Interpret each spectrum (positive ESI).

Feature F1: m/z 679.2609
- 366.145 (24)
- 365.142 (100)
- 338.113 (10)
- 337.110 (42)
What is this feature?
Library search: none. Tentative formulas, best first: C33H43O15+ (score 0.41, explains 79%). It comes off at 535 s.

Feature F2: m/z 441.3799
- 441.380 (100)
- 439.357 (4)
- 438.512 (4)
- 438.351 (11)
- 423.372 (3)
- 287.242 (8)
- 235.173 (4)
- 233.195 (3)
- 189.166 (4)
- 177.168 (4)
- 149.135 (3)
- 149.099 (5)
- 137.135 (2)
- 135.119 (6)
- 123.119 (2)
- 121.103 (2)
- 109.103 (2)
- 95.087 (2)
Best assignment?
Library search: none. No formula scored well. Mass differences fit H2O to 423.372. Fragments with one fitting formula: 149.135 C11H17+, 137.135 C10H17+, 123.119 C9H15+, 121.103 C9H13+, 109.103 C8H13+, 95.087 C7H11+. It comes off at 536 s.

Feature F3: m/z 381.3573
- 381.357 (76) (C28H45+ (precursor))
- 255.218 (18)
- 213.168 (16)
- 199.151 (21)
- 173.136 (21)
- 161.135 (17) (C12H17+)
- 159.120 (93)
- 157.103 (33) (C12H13+)
- 147.118 (59) (C11H15+)
- 145.103 (100) (C11H13+)
- 133.103 (43) (C10H13+)
- 131.086 (32) (C10H11+)
- 123.119 (17)
- 117.072 (17) (C9H9+)
- 107.087 (16) (C8H11+)
- 105.072 (24) (C8H9+)
- 95.087 (27) (C7H11+)
- 81.070 (26) (C6H9+)
What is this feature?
C28H45+; most likely C28H48O2 as [M+H-2H2O]+. No structure assigned. (p = 0.72). It comes off at 539 s.

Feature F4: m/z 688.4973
- 686.964 (33)
- 686.468 (55)
- 679.472 (41)
- 621.425 (43)
- 564.388 (20)
- 563.386 (51) (C29H55O10+)
- 505.344 (67) (C26H49O9+)
- 448.307 (23)
- 447.299 (65) (C23H43O8+)
- 389.257 (74) (C20H37O7+)
- 331.214 (35) (C17H31O6+)
- 313.203 (30) (C17H29O5+)
- 233.177 (43) (C12H25O4+)
- 186.127 (23) (C13H16N+)
- 175.135 (93)
- 157.124 (26) (C9H17O2+)
- 117.093 (100) (C6H13O2+)
- 115.077 (22) (C6H11O2+)
Annotation?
Best ion formula, uncertain: C37H70NO10+. Another ion of the same compound would help confirm this. (p = 0.63). It comes off at 541 s.

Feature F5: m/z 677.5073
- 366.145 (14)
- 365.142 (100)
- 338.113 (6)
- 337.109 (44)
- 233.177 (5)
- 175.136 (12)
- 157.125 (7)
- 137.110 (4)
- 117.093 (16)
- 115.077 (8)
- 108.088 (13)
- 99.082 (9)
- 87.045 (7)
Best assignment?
Best ion formula, uncertain: C37H70N2NaO7+. This scan alone may not settle the call. It comes off at 542 s.

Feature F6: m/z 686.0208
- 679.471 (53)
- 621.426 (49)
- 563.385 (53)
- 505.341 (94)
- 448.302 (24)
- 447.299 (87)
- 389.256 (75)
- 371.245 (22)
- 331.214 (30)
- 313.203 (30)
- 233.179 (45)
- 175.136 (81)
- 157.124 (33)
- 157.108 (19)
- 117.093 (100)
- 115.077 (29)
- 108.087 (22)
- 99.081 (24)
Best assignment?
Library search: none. No formula scored well. Fragments with one fitting formula: 157.124 C9H17O2+, 117.093 C6H13O2+. It comes off at 543 s.

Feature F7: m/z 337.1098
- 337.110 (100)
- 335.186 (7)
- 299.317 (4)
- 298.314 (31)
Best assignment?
Best ion formula, uncertain: C18H18NaO5+. This scan alone may not settle the call. It comes off at 545 s.

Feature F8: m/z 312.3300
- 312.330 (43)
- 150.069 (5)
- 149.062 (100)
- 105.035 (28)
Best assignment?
Ion formula C20H42NO+; adduct and structure open. This scan alone may not settle the call. Much of the strong signal is not assigned to this ion. It comes off at 546 s.

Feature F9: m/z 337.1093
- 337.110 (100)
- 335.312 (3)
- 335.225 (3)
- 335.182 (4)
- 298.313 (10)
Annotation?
Best ion formula, uncertain: C18H18NaO5+. This scan alone may not settle the call. It comes off at 547 s.

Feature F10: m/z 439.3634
- 439.363 (100) (C30H47O2+ (precursor))
- 421.350 (3) (C30H45O+)
- 301.220 (4) (C20H29O2+)
- 287.239 (7) (C20H31O+)
- 269.228 (4) (C20H29+)
- 233.190 (5) (C16H25O+)
- 233.154 (5) (C15H21O2+)
- 191.146 (4) (C13H19O+)
- 177.131 (3)
- 161.137 (3)
- 159.118 (6) (C12H15+)
- 149.098 (6) (C10H13O+)
- 147.120 (4)
- 135.120 (6)
- 121.103 (9) (C9H13+)
- 119.088 (4)
- 109.105 (5)
- 95.088 (5)
Annotation?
C30H47O2+; most likely C30H46O2 as [M+H]+. No structure assigned. This scan alone may not settle the call. (p = 0.84). It comes off at 549 s.
Candidates for C30H46O2 [M+H]+, with the chance of each: CC1(CO)CCC2(C)CCC3(C)C(=CC(=O)C4C5(C)CC=CC(C)(C)C5CCC43C)C2C1, p=0.05; CC1CCC2(C)CCC3(C)C(=CC(=O)C4C5(C)CCC(=O)C(C)(C)C5CCC43C)C2C1C, p=0.05; Olean-12-ene-3,11-dione, CC1(C)CCC2(C)CCC3(C)C(=CC(=O)C4C5(C)CCC(=O)C(C)(C)C5CCC43C)C2C1, p=0.05; other, p=0.85

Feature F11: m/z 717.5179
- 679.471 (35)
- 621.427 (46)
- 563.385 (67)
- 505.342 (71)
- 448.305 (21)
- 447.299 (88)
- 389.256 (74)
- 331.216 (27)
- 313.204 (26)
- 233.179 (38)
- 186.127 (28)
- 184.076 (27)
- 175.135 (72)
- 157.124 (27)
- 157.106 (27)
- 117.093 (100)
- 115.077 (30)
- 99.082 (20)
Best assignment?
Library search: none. No formula scored well. Fragments with one fitting formula: 157.124 C9H17O2+, 117.093 C6H13O2+, 115.077 C6H11O2+. It comes off at 554 s.

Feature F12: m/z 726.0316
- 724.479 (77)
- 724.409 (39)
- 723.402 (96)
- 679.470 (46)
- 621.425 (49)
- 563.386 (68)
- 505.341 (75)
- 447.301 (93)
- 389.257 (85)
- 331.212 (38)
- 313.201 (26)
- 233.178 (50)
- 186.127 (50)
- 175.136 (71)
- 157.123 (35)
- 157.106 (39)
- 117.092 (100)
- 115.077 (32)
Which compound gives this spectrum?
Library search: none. No formula scored well. It comes off at 554 s.

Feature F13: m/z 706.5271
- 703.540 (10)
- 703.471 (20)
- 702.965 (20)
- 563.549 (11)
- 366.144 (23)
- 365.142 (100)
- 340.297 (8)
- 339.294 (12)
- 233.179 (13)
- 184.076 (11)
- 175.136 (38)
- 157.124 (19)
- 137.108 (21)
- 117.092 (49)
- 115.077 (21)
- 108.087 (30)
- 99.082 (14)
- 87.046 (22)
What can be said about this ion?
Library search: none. No formula scored well. Fragments with one fitting formula: 99.082 C6H11O+, 87.046 C4H7O2+. It comes off at 555 s.

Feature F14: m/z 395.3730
- 395.373 (72) (C29H47+ (precursor))
- 213.167 (16) (C16H21+)
- 199.151 (20)
- 173.134 (25) (C13H17+)
- 161.135 (17) (C12H17+)
- 159.119 (84)
- 157.103 (22) (C12H13+)
- 147.119 (52) (C11H15+)
- 145.103 (100) (C11H13+)
- 133.103 (52) (C10H13+)
- 131.087 (26) (C10H11+)
- 123.119 (15) (C9H15+)
- 119.087 (14) (C9H11+)
- 109.102 (19) (C8H13+)
- 107.086 (19) (C8H11+)
- 105.071 (24) (C8H9+)
- 95.087 (23) (C7H11+)
- 81.072 (26) (C6H9+)
Identity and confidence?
Best ion formula, uncertain: C29H47+. Likely class: Steroids and steroid derivatives. This scan alone may not settle the call. (p = 0.84). It comes off at 555 s.
Candidates, with the chance of each: Ikshusterol, CCC(CCC(C)C1CCC2C3C(O)C=C4CC(O)CCC4(C)C3CCC12C)C(C)C as [M+H-2H2O]+, p=0.13; Stigmast-4-ene-3,6-diol, CCC(CCC(C)C1CCC2C3CC(O)C4=CC(O)CCC4(C)C3CCC12C)C(C)C as [M+H-2H2O]+, p=0.03; CCC(CCC(C)C1CCC2C3C=CC4=CC=CCC4(C)C3CCC12C)C(C)C as [M+H]+, p=0.03; other, p=0.81

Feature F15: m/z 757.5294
- 757.530 (100) (C42H75N2NaO6P+ (precursor))
- 621.423 (3)
- 563.383 (4)
- 505.342 (5)
- 447.300 (5)
- 389.258 (4)
- 186.126 (3)
- 184.076 (65)
- 175.136 (4)
- 117.093 (3) (C6H13O2+)
Annotation?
Best ion formula, uncertain: C42H75N2NaO6P+. Another ion of the same compound would help confirm this. (p = 0.81). It comes off at 564 s.

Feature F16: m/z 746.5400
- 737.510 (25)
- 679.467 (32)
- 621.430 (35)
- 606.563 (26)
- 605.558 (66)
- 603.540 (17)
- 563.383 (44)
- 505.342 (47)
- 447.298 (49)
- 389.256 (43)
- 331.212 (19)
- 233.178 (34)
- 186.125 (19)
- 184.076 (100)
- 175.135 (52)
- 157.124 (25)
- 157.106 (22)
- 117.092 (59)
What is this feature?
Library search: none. Tentative formulas, best first: C40H76NO11+ (score 0.15, explains 92%). It comes off at 564 s.

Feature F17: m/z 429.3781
- 429.379 (100) (C29H49O2+ (precursor))
- 412.372 (7)
- 411.367 (24) (C29H47O+)
- 393.357 (10) (C29H45+)
- 175.114 (17) (C12H15O+)
- 163.113 (5) (C11H15O+)
- 159.118 (9) (C12H15+)
- 157.103 (7) (C12H13+)
- 147.119 (5) (C11H15+)
- 145.103 (5) (C11H13+)
- 135.120 (6)
- 133.103 (5) (C10H13+)
- 123.118 (4) (C9H15+)
- 121.103 (4) (C9H13+)
- 109.103 (7) (C8H13+)
- 107.088 (5) (C8H11+)
- 95.087 (8) (C7H11+)
- 81.071 (5) (C6H9+)
Which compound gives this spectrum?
[M+H]+ of C29H48O2; a weak lead is CCC(CCC(C)C1CCC2C3C(=O)C=C4CC(O)CCC4(C)C3CCC12C)C(C)C or something close to it. Likely class: Steroids and steroid derivatives. (p = 0.51). It comes off at 567 s.
Candidates for C29H48O2 [M+H]+, with the chance of each: CCC(CCC(C)C1CCC2C3C(=O)C=C4CC(O)CCC4(C)C3CCC12C)C(C)C, p=0.24; 6alpha-hydroxystigmast-4-en-3-one, CCC(CCC(C)C1CCC2C3CC(O)C4=CC(=O)CCC4(C)C3CCC12C)C(C)C, p=0.10; CCC(CCC(C)C1CCC2C3C(C=O)=C4CC(O)CCC4(C)C3CCC12C)C(C)C, p=0.05; other, p=0.61

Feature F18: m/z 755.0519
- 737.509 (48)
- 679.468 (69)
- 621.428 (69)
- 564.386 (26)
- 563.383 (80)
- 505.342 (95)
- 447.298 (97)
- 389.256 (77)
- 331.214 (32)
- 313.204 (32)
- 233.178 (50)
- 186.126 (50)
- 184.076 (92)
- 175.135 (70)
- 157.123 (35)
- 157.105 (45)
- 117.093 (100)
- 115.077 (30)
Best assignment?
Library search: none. No formula scored well. Fragments with one fitting formula: 115.077 C6H11O2+. It comes off at 567 s.

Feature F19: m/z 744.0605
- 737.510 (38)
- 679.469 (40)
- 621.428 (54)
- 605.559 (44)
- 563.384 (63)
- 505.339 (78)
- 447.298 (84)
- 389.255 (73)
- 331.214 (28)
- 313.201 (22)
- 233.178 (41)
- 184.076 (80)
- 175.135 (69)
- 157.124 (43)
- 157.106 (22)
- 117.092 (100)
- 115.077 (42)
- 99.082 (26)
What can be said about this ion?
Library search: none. No formula scored well. Fragments with one fitting formula: 99.082 C6H11O+. It comes off at 567 s.

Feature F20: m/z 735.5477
- 733.498 (8)
- 554.525 (8) (C38H68NO+)
- 367.272 (10)
- 309.227 (7)
- 233.177 (33)
- 185.079 (6)
- 184.076 (100)
- 175.135 (59)
- 173.120 (7)
- 166.130 (14)
- 157.124 (45) (C9H17O2+)
- 137.108 (20)
- 117.092 (81) (C6H13O2+)
- 115.076 (42) (C6H11O2+)
- 108.087 (59)
- 101.096 (6) (C6H13O+)
- 99.082 (32) (C6H11O+)
- 87.045 (35) (C4H7O2+)
What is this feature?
Best ion formula, uncertain: C42H76N2O6P+. This scan alone may not settle the call. (p = 0.80). It comes off at 568 s.

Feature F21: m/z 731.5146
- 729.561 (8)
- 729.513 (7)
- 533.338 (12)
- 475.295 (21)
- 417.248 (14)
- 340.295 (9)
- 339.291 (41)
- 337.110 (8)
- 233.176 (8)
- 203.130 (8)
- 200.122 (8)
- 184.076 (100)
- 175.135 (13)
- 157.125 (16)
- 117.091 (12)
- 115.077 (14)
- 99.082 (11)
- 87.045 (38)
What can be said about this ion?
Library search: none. No formula scored well. Fragments with one fitting formula: 99.082 C6H11O+, 87.045 C4H7O2+. It comes off at 574 s.

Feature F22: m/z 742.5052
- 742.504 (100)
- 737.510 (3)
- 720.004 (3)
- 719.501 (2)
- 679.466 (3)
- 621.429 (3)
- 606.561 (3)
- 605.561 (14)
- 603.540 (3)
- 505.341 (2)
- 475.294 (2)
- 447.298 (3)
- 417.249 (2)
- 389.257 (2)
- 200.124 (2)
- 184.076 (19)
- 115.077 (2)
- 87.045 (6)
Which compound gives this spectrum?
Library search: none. No formula scored well. Fragments with one fitting formula: 87.045 C4H7O2+. It comes off at 575 s.

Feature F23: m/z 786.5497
- 786.550 (100) (C44H78NNaO7P+ (precursor))
- 737.511 (3)
- 680.472 (2)
- 679.469 (3)
- 621.424 (5)
- 563.381 (5)
- 505.341 (5)
- 447.297 (6)
- 389.256 (5)
- 331.213 (2)
- 233.177 (2) (C12H25O4+)
- 186.127 (3)
- 185.078 (2)
- 184.075 (33)
- 175.135 (4) (C9H19O3+)
- 157.122 (2) (C9H17O2+)
- 157.105 (3)
- 117.092 (4) (C6H13O2+)
What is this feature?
Best ion formula, uncertain: C44H78NNaO7P+. Another ion of the same compound would help confirm this. (p = 0.75). It comes off at 577 s.

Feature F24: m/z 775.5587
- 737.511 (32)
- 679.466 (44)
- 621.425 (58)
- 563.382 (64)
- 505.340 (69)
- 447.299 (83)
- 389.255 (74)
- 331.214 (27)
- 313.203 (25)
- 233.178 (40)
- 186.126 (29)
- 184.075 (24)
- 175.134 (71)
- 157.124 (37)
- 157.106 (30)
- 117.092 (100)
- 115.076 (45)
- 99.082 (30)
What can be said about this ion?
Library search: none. No formula scored well. It comes off at 580 s.

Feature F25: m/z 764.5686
- 761.592 (11)
- 367.276 (7)
- 309.230 (6)
- 291.220 (8)
- 233.177 (23) (C12H25O4+)
- 185.079 (14)
- 184.075 (100)
- 175.135 (58) (C9H19O3+)
- 173.119 (5) (C9H17O3+)
- 166.130 (12)
- 157.124 (34) (C9H17O2+)
- 137.109 (26)
- 117.092 (53) (C6H13O2+)
- 115.076 (27) (C6H11O2+)
- 108.087 (46)
- 101.097 (9) (C6H13O+)
- 99.082 (23) (C6H11O+)
- 87.046 (21) (C4H7O2+)
What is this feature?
A weak lead: PC O-36:6, C44H78NO7P, [M+H]+. This scan alone may not settle the call. (p = 0.63). It comes off at 580 s.

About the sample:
Organism: Homo sapiens
Instrument: maXis
Preparation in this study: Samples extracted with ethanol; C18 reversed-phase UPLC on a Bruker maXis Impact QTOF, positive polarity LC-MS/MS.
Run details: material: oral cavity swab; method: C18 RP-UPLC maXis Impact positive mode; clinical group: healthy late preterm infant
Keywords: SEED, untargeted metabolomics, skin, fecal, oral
